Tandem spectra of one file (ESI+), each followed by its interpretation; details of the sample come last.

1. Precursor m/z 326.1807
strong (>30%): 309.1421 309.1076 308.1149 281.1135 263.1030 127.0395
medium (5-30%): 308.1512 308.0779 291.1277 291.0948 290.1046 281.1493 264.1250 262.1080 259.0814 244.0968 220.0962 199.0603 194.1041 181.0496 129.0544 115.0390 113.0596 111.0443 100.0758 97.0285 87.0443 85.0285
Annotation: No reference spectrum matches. No confident formula. By mass alone: 127.0395 C6H7O3+, 115.0390 C5H7O3+, 113.0596 C6H9O2+, 111.0443 C6H7O2+, 100.0758 C5H10NO+, 97.0285 C5H5O2+, 87.0443 C4H7O2+, 85.0285 C4H5O2+. RT 1.6 min.

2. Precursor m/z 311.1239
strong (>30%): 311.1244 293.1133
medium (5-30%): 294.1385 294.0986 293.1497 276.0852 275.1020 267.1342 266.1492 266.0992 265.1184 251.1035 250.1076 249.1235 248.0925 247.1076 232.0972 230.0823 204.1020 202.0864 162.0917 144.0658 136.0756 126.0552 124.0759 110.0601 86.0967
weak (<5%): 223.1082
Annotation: Ion C14H19N2O6+, likely [M+H]+ of C14H18N2O6; structure open. Class: Carboxylic acids and derivatives. RT 1.6 min.
Assigned peaks: 86.0967: C5H12N+; 110.0601: C6H8NO+; 124.0759: C7H10NO+; 126.0552: C6H8NO2+; 136.0756: C8H10NO+; 144.0658: C6H10NO3+; 162.0917: C10H12NO+; 202.0864: C12H12NO2+; 204.1020: C12H14NO2+; 223.1082: C11H15N2O3+ (loss of C3H4O3); 230.0823: C13H12NO3+ (loss of CH7NO3); 232.0972: C13H14NO3+ (loss of CH5NO3); 247.1076: C13H15N2O3+ (loss of CH2O2 + H2O); 248.0925: C13H14NO4+ (loss of CH5NO2); 249.1235: C13H17N2O3+ (loss of CH2O3); 250.1076: C13H16NO4+ (loss of CH3NO2); 251.1035: C12H15N2O4+ (loss of C2H4O2); 265.1184: C13H17N2O4+ (loss of CH2O2); 267.1342: C13H19N2O4+ (loss of CO2); 275.1020: C14H15N2O4+ (loss of 2 H2O); 293.1133: C14H17N2O5+ (loss of H2O); 311.1244: precursor

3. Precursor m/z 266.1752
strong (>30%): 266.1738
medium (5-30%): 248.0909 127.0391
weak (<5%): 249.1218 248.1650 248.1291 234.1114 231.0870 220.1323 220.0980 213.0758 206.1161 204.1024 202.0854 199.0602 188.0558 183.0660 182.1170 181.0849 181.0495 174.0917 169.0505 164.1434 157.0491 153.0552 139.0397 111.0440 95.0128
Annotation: Best ion formula, uncertain: C15H24NO3+. RT 1.6 min.

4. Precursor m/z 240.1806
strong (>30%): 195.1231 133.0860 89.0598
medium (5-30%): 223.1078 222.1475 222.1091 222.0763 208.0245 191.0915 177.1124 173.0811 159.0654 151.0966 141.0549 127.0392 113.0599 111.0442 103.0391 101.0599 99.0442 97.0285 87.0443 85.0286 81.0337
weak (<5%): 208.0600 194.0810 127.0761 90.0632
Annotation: Ion C10H26NO5+, likely [M+NH4]+ of C10H22O5; structure open. Class: Organooxygen compounds. RT 1.6 min.
Ranked candidates for C10H22O5 [M+NH4]+: 43% 3,6,9,12-Tetraoxatetradecan-1-ol, CCOCCOCCOCCOCCO; 57% something else
Assigned peaks: 81.0337: C5H5O+; 85.0286: C4H5O2+; 87.0443: C4H7O2+; 89.0598: C4H9O2+; 97.0285: C5H5O2+; 99.0442: C5H7O2+; 101.0599: C5H9O2+; 103.0391: C4H7O3+; 111.0442: C6H7O2+; 113.0599: C6H9O2+; 127.0761: C7H11O2+; 151.0966: C6H15O4+ (loss of C4H11NO); 177.1124: C8H17O4+ (loss of C2H9NO); 195.1231: C8H19O5+ (loss of C2H7N)

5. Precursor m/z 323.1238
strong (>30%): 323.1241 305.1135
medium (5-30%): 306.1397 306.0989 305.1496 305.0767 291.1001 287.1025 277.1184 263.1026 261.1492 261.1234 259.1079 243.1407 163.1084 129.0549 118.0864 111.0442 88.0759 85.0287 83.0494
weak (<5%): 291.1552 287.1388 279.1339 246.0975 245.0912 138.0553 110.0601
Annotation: Ion C15H19N2O6+, likely [M+H]+ of C15H18N2O6; structure open. RT 1.7 min.
Assigned peaks: 83.0494: C5H7O+; 85.0287: C4H5O2+; 88.0759: C4H10NO+; 110.0601: C6H8NO+; 111.0442: C6H7O2+; 118.0864: C5H12NO2+; 129.0549: C6H9O3+; 138.0553: C7H8NO2+; 246.0975: C10H16NO6+ (loss of C5H3N); 259.1079: C14H15N2O3+ (loss of CH2O2 + H2O); 261.1234: C14H17N2O3+ (loss of CH2O3); 263.1026: C13H15N2O4+ (loss of C2H4O2); 277.1184: C14H17N2O4+ (loss of CH2O2); 279.1339: C14H19N2O4+ (loss of CO2); 287.1025: C15H15N2O4+ (loss of 2 H2O); 305.1135: C15H17N2O5+ (loss of H2O); 323.1241: precursor

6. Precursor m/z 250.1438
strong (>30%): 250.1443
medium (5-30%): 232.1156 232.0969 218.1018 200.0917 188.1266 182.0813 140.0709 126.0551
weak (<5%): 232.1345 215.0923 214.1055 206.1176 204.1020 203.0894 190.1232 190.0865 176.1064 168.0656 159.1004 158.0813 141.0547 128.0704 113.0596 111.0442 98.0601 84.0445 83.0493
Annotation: Best ion formula, uncertain: C14H20NO3+. RT 1.7 min.
Assigned peaks: 83.0493: C5H7O+; 84.0445: C4H6NO+; 98.0601: C5H8NO+; 111.0442: C6H7O2+; 113.0596: C6H9O2+; 126.0551: C6H8NO2+; 128.0704: C6H10NO2+; 140.0709: C7H10NO2+; 141.0547: C7H9O3+; 158.0813: C7H12NO3+ (loss of C7H8); 168.0656: C8H10NO3+ (loss of C6H10); 176.1064: C11H14NO+ (loss of C3H6O2); 182.0813: C9H12NO3+ (loss of C5H8); 190.0865: C11H12NO2+ (loss of C3H8O); 190.1232: C12H16NO+ (loss of C2H4O2); 204.1020: C12H14NO2+ (loss of C2H6O); 206.1176: C12H16NO2+ (loss of C2H4O); 250.1443: precursor

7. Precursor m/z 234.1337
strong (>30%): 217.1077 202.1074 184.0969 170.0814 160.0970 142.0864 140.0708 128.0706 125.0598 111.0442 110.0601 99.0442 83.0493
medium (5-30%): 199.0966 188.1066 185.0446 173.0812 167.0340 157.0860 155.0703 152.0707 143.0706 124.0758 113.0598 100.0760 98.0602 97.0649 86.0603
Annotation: Tentatively N-(4-hydroxy-2,5-dimethoxy-6-methyloxan-3-yl)acetamide, COC1OC(C)C(OC)C(O)C1NC(C)=O or a related isomer (C10H19NO5, [M+H]+). Class: Organooxygen compounds. RT 1.6 min.
Assigned peaks: 83.0493: C5H7O+; 86.0603: C4H8NO+; 97.0649: C6H9O+; 98.0602: C5H8NO+; 99.0442: C5H7O2+; 100.0760: C5H10NO+; 110.0601: C6H8NO+; 111.0442: C6H7O2+; 113.0598: C6H9O2+; 124.0758: C7H10NO+; 125.0598: C7H9O2+; 128.0706: C6H10NO2+; 140.0708: C7H10NO2+ (loss of C3H10O3); 142.0864: C7H12NO2+ (loss of C3H8O3); 143.0706: C7H11O3+ (loss of C3H9NO2); 152.0707: C8H10NO2+ (loss of C2H10O3); 155.0703: C8H11O3+ (loss of C2H9NO2); 157.0860: C8H13O3+ (loss of C2H7NO2); 160.0970: C7H14NO3+ (loss of C3H6O2); 170.0814: C8H12NO3+ (loss of C2H8O2); 173.0812: C8H13O4+ (loss of C2H7NO); 184.0969: C9H14NO3+ (loss of CH6O2); 199.0966: C10H15O4+ (loss of H2O + NH3); 202.1074: C9H16NO4+ (loss of CH4O); 217.1077: C10H17O5+ (loss of NH3)

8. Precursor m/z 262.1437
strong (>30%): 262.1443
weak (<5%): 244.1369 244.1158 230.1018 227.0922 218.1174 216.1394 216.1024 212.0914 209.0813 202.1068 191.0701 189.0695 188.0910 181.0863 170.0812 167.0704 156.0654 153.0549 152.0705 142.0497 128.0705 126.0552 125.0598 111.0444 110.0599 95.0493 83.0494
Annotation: The ion is C15H20NO3+. A better scan would help confirm this. RT 1.7 min.
Ranked candidates for C15H19NO3 [M+H]+: 17% CC1=C2CC34OC3(C)CC3NC34C(C)CC2OC1=O; 12% O=C1C=C2C(CCN3C(=O)CC4CCCCC243)CO1; 71% something else
Assigned peaks: 83.0494: C5H7O+; 95.0493: C6H7O+; 110.0599: C6H8NO+; 111.0444: C6H7O2+; 125.0598: C7H9O2+; 126.0552: C6H8NO2+; 128.0705: C6H10NO2+; 142.0497: C6H8NO3+; 152.0705: C8H10NO2+; 153.0549: C8H9O3+; 156.0654: C7H10NO3+; 167.0704: C9H11O3+ (loss of C6H9N); 170.0812: C8H12NO3+ (loss of C7H8); 181.0863: C10H13O3+ (loss of C5H7N); 191.0701: C11H11O3+ (loss of C4H9N); 216.1024: C13H14NO2+ (loss of C2H6O); 216.1394: C14H18NO+ (loss of CH2O2); 218.1174: C13H16NO2+ (loss of C2H4O); 262.1443: precursor

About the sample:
Source given for the study: Ocean Environmental Samples
Mass spectrometer: Q Exactive
Sample metadata: method: Q Exactive
Title: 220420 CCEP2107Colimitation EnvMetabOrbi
Tags: Ocean
